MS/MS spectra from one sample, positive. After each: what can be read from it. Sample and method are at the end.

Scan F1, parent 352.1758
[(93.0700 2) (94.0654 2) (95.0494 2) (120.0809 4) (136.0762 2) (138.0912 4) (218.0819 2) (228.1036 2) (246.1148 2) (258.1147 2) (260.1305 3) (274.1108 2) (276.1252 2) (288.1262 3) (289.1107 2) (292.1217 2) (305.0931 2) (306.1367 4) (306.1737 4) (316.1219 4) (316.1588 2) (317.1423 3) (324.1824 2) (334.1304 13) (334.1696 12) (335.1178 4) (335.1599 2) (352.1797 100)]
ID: Low-mass fragments fit 138.0912 C8H12NO+, 136.0762 C8H10NO+, 120.0809 C8H10N+, 95.0494 C6H7O+, 94.0654 C6H8N+, 93.0700 C7H9+. Often a marker: 120.0809 (phenylalanine immonium); isomers are possible. No formula scored well. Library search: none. tR 3.7 min.

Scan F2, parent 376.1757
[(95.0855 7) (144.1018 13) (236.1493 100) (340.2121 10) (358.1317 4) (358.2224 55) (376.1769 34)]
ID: Tentative composition C20H26NO6+. tR 3.7 min.

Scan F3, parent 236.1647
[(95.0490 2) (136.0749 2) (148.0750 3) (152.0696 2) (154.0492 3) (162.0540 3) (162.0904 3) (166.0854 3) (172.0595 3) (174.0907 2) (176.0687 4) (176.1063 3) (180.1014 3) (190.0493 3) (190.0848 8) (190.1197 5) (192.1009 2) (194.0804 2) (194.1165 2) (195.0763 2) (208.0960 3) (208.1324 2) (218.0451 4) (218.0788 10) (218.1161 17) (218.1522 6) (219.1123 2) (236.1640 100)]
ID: Tentative composition C14H22NO2+. tR 3.7 min.

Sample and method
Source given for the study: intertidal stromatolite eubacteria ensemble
Acquired on: Q Exactive
Material: pool water (dissolved organic matter)
Site: S4
Setting: stromatolite barrage pool
Method: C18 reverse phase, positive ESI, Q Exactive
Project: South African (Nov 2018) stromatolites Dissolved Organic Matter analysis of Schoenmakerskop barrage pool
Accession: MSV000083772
